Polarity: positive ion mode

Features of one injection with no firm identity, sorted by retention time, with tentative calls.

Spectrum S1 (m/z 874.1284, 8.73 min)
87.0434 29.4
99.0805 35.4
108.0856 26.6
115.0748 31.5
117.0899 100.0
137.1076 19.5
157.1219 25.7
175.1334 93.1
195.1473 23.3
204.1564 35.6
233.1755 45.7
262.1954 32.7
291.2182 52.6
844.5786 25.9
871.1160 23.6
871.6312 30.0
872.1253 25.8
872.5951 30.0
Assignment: Tentatively Acetoacetyl-CoA, CC(=O)CC(=O)SCCNC(=O)CCNC(=O)C(O)C(C)(C)COP(=O)(O)OP(=O)(O)OCC1OC(n2cnc3c(N)ncnc32)C(O)C1OP(=O)(O)O or a related isomer (C25H40N7O18P3S, [M+Na]+). A better scan would help confirm this. Estimated probability 0.52.
Ranked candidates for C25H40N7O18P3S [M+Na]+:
- Acetoacetyl-CoA, CC(=O)CC(=O)SCCNC(=O)CCNC(=O)C(O)C(C)(C)COP(=O)(O)OP(=O)(O)OCC1OC(n2cnc3c(N)ncnc32)C(O)C1OP(=O)(O)O: 0.27
- other: 0.73
Fragment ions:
- m/z 262.1954 C12H28N3OS+
- m/z 195.1473 C9H20N2NaO+
- m/z 175.1334 C9H19O3+
- m/z 157.1219 C9H17O2+
- m/z 137.1076 C8H13N2+
- m/z 115.0748 C6H11O2+
- m/z 99.0805 C6H11O+
- m/z 87.0434 C4H7O2+

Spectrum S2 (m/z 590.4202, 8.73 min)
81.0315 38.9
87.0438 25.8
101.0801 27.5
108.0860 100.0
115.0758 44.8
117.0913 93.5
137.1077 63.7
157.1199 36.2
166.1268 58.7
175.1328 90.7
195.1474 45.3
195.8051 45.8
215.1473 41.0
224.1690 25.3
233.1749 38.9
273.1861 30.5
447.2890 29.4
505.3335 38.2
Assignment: By mass alone: 137.1077 C8H13N2+, 117.0913 C6H13O2+, 115.0758 C6H11O2+, 87.0438 C4H7O2+.

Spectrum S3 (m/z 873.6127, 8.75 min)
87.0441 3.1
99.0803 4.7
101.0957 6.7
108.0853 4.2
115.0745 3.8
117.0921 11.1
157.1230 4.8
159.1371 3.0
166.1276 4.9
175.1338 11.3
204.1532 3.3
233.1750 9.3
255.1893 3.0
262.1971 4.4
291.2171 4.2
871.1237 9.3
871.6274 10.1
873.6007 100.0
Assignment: By mass alone: 157.1230 C9H17O2+, 99.0803 C6H11O+, 87.0441 C4H7O2+.

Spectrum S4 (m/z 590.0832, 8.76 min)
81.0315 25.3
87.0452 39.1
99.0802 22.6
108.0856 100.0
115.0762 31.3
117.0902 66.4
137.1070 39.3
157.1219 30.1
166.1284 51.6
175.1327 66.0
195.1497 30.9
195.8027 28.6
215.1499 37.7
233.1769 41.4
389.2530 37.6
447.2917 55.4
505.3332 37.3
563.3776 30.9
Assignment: By mass alone: 137.1070 C8H13N2+, 115.0762 C6H11O2+.

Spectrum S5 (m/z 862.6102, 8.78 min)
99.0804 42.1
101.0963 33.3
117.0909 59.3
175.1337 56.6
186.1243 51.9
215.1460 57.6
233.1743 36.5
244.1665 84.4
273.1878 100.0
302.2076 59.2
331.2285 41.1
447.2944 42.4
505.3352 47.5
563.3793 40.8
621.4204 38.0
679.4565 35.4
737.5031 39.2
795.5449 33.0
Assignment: By mass alone: 101.0963 C6H13O+, 99.0804 C6H11O+.

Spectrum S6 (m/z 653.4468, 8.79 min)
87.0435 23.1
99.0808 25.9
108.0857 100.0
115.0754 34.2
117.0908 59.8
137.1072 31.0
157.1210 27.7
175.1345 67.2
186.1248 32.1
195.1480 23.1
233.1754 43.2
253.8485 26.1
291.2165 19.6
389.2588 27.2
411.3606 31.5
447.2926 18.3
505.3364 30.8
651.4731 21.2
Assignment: By mass alone: 137.1072 C8H13N2+, 115.0754 C6H11O2+, 99.0808 C6H11O+, 87.0435 C4H7O2+.

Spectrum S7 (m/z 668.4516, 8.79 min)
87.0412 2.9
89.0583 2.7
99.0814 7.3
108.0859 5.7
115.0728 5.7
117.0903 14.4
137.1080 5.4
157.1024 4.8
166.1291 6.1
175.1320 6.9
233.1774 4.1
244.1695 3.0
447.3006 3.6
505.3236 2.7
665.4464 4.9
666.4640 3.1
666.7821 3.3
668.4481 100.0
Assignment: By mass alone: 137.1080 C8H13N2+.

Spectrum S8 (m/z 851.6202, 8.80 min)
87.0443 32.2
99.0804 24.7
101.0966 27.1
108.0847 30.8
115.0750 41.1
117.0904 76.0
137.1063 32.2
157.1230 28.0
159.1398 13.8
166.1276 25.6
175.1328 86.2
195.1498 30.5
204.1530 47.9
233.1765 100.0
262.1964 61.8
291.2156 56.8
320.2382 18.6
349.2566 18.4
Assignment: By mass alone: 157.1230 C9H17O2+, 101.0966 C6H13O+, 99.0804 C6H11O+, 87.0443 C4H7O2+.

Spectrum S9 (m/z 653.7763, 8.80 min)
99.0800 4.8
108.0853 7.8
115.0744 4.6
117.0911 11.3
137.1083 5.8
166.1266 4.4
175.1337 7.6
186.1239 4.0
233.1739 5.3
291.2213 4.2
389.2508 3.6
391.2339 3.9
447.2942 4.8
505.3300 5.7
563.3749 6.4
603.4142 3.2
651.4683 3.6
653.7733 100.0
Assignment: By mass alone: 117.0911 C6H13O2+.

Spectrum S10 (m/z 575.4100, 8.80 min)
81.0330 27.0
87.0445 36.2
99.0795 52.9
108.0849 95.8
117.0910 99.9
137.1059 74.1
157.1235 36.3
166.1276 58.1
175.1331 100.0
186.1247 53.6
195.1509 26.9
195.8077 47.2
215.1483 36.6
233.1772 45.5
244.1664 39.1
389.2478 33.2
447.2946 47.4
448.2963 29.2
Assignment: By mass alone: 117.0910 C6H13O2+, 87.0445 C4H7O2+.

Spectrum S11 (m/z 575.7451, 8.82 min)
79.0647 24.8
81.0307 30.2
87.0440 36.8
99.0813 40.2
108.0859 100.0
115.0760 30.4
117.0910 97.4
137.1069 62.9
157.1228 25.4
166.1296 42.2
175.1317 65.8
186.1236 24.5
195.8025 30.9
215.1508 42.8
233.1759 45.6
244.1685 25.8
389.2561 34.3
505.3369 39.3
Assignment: By mass alone: 157.1228 C9H17O2+, 137.1069 C8H13N2+, 117.0910 C6H13O2+, 115.0760 C6H11O2+, 99.0813 C6H11O+, 87.0440 C4H7O2+.

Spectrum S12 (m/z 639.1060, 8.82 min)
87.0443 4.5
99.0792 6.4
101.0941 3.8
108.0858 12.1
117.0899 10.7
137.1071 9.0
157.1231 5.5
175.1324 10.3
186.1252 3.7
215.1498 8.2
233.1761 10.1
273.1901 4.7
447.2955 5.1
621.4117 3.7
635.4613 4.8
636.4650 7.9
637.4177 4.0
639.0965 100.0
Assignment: By mass alone: 157.1231 C9H17O2+, 137.1071 C8H13N2+, 87.0443 C4H7O2+.

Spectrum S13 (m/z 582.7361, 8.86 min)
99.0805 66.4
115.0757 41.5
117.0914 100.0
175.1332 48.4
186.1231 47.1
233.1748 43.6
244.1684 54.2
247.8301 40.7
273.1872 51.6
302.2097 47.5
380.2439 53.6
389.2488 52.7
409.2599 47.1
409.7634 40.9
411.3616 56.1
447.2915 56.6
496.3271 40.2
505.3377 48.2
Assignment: By mass alone: 117.0914 C6H13O2+, 115.0757 C6H11O2+, 99.0805 C6H11O+.

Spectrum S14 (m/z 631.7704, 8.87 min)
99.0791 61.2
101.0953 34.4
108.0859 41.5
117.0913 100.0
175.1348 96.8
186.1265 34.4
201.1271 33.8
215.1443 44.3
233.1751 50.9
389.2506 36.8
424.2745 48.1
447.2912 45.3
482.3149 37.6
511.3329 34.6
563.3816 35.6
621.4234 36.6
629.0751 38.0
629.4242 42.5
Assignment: By mass alone: 117.0913 C6H13O2+.

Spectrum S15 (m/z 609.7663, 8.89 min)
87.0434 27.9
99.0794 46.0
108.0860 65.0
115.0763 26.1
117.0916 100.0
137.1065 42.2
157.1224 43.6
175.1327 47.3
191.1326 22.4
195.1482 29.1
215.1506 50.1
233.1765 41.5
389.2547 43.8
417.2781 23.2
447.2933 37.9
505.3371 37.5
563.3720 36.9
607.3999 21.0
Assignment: By mass alone: 157.1224 C9H17O2+, 117.0916 C6H13O2+, 87.0434 C4H7O2+.

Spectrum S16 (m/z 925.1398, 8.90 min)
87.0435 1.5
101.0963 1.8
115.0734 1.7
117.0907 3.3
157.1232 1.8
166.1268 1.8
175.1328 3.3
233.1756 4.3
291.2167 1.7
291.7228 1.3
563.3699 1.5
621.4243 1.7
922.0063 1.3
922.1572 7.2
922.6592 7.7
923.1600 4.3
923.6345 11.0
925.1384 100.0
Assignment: By mass alone: 157.1232 C9H17O2+, 101.0963 C6H13O+, 87.0435 C4H7O2+.

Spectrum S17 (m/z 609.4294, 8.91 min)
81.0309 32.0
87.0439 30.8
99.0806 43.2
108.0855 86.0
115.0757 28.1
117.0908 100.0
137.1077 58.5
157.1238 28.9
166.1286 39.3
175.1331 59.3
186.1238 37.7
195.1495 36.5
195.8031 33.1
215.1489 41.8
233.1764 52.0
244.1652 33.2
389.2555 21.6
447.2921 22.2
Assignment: By mass alone: 137.1077 C8H13N2+, 115.0757 C6H11O2+, 99.0806 C6H11O+, 87.0439 C4H7O2+.

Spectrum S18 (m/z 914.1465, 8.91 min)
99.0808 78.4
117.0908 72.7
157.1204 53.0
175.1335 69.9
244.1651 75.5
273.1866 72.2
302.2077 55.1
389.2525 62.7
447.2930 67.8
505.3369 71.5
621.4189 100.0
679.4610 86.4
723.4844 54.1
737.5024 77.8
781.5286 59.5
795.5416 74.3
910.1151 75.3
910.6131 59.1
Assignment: By mass alone: 99.0808 C6H11O+.

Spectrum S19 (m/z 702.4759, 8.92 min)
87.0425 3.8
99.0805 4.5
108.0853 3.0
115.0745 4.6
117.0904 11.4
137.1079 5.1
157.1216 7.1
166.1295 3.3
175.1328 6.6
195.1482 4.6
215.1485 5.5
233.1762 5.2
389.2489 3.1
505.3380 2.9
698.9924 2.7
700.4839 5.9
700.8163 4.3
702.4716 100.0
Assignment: By mass alone: 137.1079 C8H13N2+, 99.0805 C6H11O+.

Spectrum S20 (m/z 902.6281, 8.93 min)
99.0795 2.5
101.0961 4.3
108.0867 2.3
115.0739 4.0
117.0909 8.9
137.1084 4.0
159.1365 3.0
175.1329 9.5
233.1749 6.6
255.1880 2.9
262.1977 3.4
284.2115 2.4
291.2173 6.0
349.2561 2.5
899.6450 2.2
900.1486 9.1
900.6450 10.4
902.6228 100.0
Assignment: By mass alone: 117.0909 C6H13O2+, 101.0961 C6H13O+.

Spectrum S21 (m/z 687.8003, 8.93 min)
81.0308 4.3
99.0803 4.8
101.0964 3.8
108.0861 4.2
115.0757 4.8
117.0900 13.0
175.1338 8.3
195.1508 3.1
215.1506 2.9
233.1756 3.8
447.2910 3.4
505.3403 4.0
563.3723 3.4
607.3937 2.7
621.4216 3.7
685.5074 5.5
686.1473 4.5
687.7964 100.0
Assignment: By mass alone: 115.0757 C6H11O2+, 101.0964 C6H13O+.

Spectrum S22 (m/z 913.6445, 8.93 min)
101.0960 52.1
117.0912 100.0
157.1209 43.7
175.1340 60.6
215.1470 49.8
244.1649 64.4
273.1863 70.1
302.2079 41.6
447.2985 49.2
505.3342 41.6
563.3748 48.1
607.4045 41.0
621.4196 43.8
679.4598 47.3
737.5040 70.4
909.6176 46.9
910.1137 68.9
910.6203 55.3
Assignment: By mass alone: 117.0912 C6H13O2+.

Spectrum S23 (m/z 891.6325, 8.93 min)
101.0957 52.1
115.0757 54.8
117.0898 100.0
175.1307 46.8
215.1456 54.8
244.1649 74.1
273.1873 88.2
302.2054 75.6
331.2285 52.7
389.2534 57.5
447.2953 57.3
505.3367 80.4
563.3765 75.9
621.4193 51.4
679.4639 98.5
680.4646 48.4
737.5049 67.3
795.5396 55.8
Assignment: By mass alone: 115.0757 C6H11O2+.

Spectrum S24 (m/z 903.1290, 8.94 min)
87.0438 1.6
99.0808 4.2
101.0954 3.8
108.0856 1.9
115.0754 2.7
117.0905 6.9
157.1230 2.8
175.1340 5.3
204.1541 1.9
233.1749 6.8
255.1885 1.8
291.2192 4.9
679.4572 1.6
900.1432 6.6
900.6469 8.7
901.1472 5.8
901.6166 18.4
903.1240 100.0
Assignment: By mass alone: 157.1230 C9H17O2+, 115.0754 C6H11O2+, 99.0808 C6H11O+, 87.0438 C4H7O2+.

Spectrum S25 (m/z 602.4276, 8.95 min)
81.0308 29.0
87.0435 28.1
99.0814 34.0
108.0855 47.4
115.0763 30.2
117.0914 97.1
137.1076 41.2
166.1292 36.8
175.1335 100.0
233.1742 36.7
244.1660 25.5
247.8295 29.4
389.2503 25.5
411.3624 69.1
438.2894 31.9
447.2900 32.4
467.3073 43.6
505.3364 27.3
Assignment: By mass alone: 137.1076 C8H13N2+, 117.0914 C6H13O2+, 87.0435 C4H7O2+.
